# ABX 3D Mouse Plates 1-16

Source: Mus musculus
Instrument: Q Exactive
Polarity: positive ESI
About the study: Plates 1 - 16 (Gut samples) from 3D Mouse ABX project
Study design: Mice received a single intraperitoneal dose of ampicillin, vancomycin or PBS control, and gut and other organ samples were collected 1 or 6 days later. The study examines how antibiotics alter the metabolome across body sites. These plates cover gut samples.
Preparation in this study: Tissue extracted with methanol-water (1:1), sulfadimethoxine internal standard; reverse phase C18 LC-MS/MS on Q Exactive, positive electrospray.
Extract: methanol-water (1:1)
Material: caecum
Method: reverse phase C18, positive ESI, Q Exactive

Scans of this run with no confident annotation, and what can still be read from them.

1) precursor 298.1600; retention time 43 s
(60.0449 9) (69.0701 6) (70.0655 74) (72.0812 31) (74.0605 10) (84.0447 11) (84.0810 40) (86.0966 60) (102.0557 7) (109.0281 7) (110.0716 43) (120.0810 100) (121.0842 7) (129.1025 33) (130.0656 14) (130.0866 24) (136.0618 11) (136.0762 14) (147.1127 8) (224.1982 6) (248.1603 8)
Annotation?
Small ions: 147.1127 C6H15N2O2+, 136.0762 C8H10NO+, 130.0866 C6H12NO2+, 129.1025 C6H13N2O+, 120.0810 C8H10N+, 110.0716 C5H8N3+, 102.0557 C4H8NO2+, 86.0966 C5H12N+, 84.0810 C5H10N+, 84.0447 C4H6NO+, 74.0605 C3H8NO+, 72.0812 C4H10N+, 70.0655 C4H8N+, 69.0701 C5H9+, 60.0449 C2H6NO+.

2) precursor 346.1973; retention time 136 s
(70.0655 36) [C4H8N+] (72.0812 89) [C4H10N+] (84.0448 14) [C4H6NO+] (84.0810 31) [C5H10N+] (86.0966 100) [C5H12N+] (88.0393 8) [C3H6NO2+] (110.0714 24) [C5H8N3+] (120.0810 26) [C8H10N+] (129.1022 17) [C6H13N2O+] (130.0867 15) [C6H12NO2+] (136.0760 11) [C8H10NO+] (143.1180 12) [C7H15N2O+] (147.1130 14) [C6H15N2O2+] (169.0975 18) [C8H13N2O2+] (175.1191 11) (183.1136 8) [C9H15N2O2+] (187.1079 27) [C8H15N2O3+] (188.0714 9) [C11H10NO2+] (201.1236 55) [C9H17N2O3+] (215.1021 17) [C9H15N2O4+] (229.1182 13) [C10H17N2O4+] (247.1288 10) [C10H19N2O5+ loss of C5H9NO]
What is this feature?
[M+H]+ of C15H27N3O6; a weak lead is Leu-Asp-Val, CC(C)CC(N)C(=O)NC(CC(=O)O)C(=O)NC(C(=O)O)C(C)C or something close to it.

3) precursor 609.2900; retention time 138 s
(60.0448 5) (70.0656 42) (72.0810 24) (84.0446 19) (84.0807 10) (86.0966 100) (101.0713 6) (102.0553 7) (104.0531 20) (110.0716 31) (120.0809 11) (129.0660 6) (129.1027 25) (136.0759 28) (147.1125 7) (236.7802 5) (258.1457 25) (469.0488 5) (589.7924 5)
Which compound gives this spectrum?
Small ions: 147.1125 C6H15N2O2+, 136.0759 C8H10NO+, 129.1027 C6H13N2O+, 129.0660 C5H9N2O2+, 120.0809 C8H10N+, 110.0716 C5H8N3+, 102.0553 C4H8NO2+, 101.0713 C4H9N2O+, 86.0966 C5H12N+, 84.0807 C5H10N+, 84.0446 C4H6NO+, 72.0810 C4H10N+, 70.0656 C4H8N+.

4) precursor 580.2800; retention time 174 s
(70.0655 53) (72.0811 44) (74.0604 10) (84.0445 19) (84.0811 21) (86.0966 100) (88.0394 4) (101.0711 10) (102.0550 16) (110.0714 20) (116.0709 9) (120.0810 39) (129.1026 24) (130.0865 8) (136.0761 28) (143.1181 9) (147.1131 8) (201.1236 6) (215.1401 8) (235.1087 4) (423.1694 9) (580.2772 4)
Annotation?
Formula candidates: C35H38N3O5+ (score 0.15, explains 100%). Small ions: 147.1131 C6H15N2O2+, 143.1181 C7H15N2O+, 136.0761 C8H10NO+, 130.0865 C6H12NO2+, 129.1026 C6H13N2O+, 120.0810 C8H10N+, 116.0709 C5H10NO2+, 110.0714 C5H8N3+, 102.0550 C4H8NO2+, 101.0711 C4H9N2O+, 86.0966 C5H12N+, 84.0811 C5H10N+, 84.0445 C4H6NO+, 74.0604 C3H8NO+, 72.0811 C4H10N+, 70.0655 C4H8N+.

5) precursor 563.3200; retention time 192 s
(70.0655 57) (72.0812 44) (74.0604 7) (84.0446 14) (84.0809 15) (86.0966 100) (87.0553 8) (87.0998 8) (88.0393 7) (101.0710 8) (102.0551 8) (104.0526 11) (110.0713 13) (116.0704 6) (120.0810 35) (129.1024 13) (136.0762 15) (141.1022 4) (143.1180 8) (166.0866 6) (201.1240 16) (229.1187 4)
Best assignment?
Formula candidates: C27H43N6O7+ (score 0.11, explains 92%). Small ions: 143.1180 C7H15N2O+, 136.0762 C8H10NO+, 129.1024 C6H13N2O+, 120.0810 C8H10N+, 116.0704 C5H10NO2+, 110.0713 C5H8N3+, 102.0551 C4H8NO2+, 101.0710 C4H9N2O+, 88.0393 C3H6NO2+, 87.0553 C3H7N2O+, 86.0966 C5H12N+, 84.0809 C5H10N+, 84.0446 C4H6NO+, 74.0604 C3H8NO+, 72.0812 C4H10N+, 70.0655 C4H8N+.

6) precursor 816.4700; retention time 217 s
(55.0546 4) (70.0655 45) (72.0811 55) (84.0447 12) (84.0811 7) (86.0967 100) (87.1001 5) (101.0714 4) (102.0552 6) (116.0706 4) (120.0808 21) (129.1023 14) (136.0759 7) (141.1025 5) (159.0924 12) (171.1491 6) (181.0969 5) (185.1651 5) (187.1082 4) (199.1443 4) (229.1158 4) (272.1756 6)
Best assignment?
Small ions: 159.0924 C10H11N2+, 136.0759 C8H10NO+, 129.1023 C6H13N2O+, 120.0808 C8H10N+, 102.0552 C4H8NO2+, 86.0967 C5H12N+, 84.0811 C5H10N+, 84.0447 C4H6NO+, 72.0811 C4H10N+, 70.0655 C4H8N+.

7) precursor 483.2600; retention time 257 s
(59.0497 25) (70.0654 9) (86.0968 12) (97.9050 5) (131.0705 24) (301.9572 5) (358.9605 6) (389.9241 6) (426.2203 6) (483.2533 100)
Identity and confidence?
Small ions: 131.0705 C6H11O3+, 86.0968 C5H12N+, 70.0654 C4H8N+, 59.0497 C3H7O+.

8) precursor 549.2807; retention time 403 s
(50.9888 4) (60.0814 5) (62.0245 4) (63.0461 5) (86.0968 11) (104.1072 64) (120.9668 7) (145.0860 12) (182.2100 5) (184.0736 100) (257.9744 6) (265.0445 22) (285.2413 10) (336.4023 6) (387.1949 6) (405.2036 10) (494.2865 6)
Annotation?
Small ions: 145.0860 C7H13O3+, 104.1072 C5H14NO+, 86.0968 C5H12N+, 60.0814 C3H10N+.
